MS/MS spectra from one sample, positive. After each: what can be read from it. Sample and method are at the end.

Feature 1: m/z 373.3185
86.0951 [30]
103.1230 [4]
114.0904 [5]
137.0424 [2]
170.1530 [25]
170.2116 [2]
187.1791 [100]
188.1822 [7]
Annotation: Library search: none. Formula: undetermined. Low-mass fragments fit 170.1530 C10H20NO+, 86.0951 C5H12N+. tR 2.5 min.

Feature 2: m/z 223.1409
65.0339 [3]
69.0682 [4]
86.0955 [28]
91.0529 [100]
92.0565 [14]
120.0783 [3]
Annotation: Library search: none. Formula: undetermined. Low-mass fragments fit 91.0529 C7H7+, 86.0955 C5H12N+. tR 2.9 min.

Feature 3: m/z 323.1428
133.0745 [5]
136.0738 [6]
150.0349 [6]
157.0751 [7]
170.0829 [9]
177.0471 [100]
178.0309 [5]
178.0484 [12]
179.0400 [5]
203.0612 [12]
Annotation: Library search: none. Candidate ion formulas, none certain: C16H23N2O3S+ 0.15. Low-mass fragments fit 133.0745 C8H9N2+. tR 3.7 min.

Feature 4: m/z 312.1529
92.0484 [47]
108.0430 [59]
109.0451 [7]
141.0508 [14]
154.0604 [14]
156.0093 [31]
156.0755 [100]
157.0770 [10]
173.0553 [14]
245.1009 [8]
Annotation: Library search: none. Formula: undetermined. Low-mass fragments fit 92.0484 C6H6N+. tR 4.3 min.

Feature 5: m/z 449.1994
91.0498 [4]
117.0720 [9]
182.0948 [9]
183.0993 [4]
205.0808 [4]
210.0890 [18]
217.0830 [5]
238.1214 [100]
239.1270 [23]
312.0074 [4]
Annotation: Likely NC(=O)C(CCN1CCC(O)(c2ccc(Cl)cc2)CC1)(c1ccccc1)c1ccccc1 (C27H29ClN2O2, [M+H]+). Likely class: Benzene and substituted derivatives. (p = 0.78). tR 4.9 min.
Candidates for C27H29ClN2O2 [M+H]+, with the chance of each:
0.78 NC(=O)C(CCN1CCC(O)(c2ccc(Cl)cc2)CC1)(c1ccccc1)c1ccccc1
0.22 something else
Peaks:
91.0498 C2H7N2O2+
182.0948 C13H12N+
210.0890 C14H12NO+
238.1214 C16H16NO+

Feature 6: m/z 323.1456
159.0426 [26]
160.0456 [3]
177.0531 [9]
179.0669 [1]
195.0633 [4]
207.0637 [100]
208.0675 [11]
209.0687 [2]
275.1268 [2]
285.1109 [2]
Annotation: Best ion formula, uncertain: C17H23O6+. (p = 0.70). tR 5.3 min.
Candidates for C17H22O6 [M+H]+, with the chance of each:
0.06 Mycophendic acid, COc1c(C)c2c(c(O)c1CCC(C)CCC(=O)O)C(=O)OC2
0.04 COc1c(C)c2c(c(O)c1CCCCCCC(=O)O)C(=O)OC2
0.03 COc1c(C)c2c(c(O)c1CC=C(C)CCC(O)O)C(=O)OC2
0.87 something else
Peaks:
159.0426 C10H7O2+
177.0531 C10H9O3+
207.0637 C11H11O4+

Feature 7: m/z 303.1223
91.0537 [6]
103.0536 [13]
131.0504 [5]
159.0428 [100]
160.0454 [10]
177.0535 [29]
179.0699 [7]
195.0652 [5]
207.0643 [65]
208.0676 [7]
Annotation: Likely mycophenolic acid, COc1c(C)c2c(c(O)c1CC=C(C)CCC(=O)O)C(=O)OC2 (C17H20O6, [M+H-H2O]+). Likely class: Isocoumarans. (p = 0.87). tR 5.3 min.
Candidates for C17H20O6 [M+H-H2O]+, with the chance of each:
0.87 mycophenolic acid, COc1c(C)c2c(c(O)c1CC=C(C)CCC(=O)O)C(=O)OC2
0.03 COc1c(C)c2c(c(O)c1CC=C(C)CCC(=O)O)CC(=O)O2
0.10 something else
Peaks:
91.0537 C7H7+ benzyl/tropylium
103.0536 C8H7+
159.0428 C10H7O2+
177.0535 C10H9O3+
207.0643 C11H11O4+

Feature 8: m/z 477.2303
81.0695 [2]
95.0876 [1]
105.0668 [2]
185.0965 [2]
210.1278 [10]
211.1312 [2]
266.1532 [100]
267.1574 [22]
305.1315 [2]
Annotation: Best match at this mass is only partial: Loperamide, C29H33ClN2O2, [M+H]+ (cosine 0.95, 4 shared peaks). Formula: undetermined. tR 5.4 min.

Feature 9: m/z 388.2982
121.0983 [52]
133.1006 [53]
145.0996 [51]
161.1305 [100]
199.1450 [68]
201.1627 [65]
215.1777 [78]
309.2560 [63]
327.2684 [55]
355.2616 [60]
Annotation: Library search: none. Formula: undetermined. Low-mass fragments fit 161.1305 C12H17+, 145.0996 C11H13+, 133.1006 C10H13+. tR 5.7 min.

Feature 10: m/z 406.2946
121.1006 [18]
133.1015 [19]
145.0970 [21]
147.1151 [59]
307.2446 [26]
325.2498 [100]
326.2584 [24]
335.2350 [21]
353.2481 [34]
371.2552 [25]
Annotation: C24H40NO4+; most likely C24H36O4 as [M+NH4]+. No structure assigned. Likely class: Steroids and steroid derivatives. (p = 0.81). tR 6.1 min.
Candidates, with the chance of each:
0.08 3alpha-Hydroxy-12-oxo-5beta-chol-7-en-24-oic Acid, CC(CCC(=O)O)C1CCC2C3=CCC4CC(O)CCC4(C)C3CC(=O)C21C as [M+NH4]+
0.07 3alpha-Hydroxy-12-oxo-5beta-chol-6-en-24-oic Acid, CC(CCC(=O)O)C1CCC2C3C=CC4CC(O)CCC4(C)C3CC(=O)C12C as [M+NH4]+
0.07 3,12-Diketocholanic acid, CC(CCC(=O)O)C1CCC2C3CCC4CC(=O)CCC4(C)C3CC(=O)C12C as [M+NH4]+
0.05 CC(CCC(N)=O)C1CCC2C3C(O)CC4CC(O)CCC4(C)C3CC(=O)C12C as [M+H]+
0.04 9(11),(5beta)-Cholenic acid-3alpha-ol-12-one, CC(CCC(=O)O)C1CCC2C3CCC4CC(O)CCC4(C)C3=CC(=O)C12C as [M+NH4]+
0.69 something else
Peaks:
121.1006 C9H13+
147.1151 C11H15+
325.2498 C23H33O+
326.2584 C23H34O+•
335.2350 C24H31O+
371.2552 C24H35O3+

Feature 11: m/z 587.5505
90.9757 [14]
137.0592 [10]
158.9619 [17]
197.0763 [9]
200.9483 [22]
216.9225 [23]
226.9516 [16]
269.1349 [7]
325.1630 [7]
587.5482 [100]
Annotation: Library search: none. Formula: undetermined. Low-mass fragments fit 137.0592 C8H9O2+. tR 11.1 min.

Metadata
Organism or sample type: Homo sapiens
MS platform: maXis
Preparation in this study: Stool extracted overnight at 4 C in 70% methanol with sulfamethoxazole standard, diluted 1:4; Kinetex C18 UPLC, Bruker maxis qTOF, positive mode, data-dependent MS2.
Material: feces
Clinical group: Crohn's disease
Dataset: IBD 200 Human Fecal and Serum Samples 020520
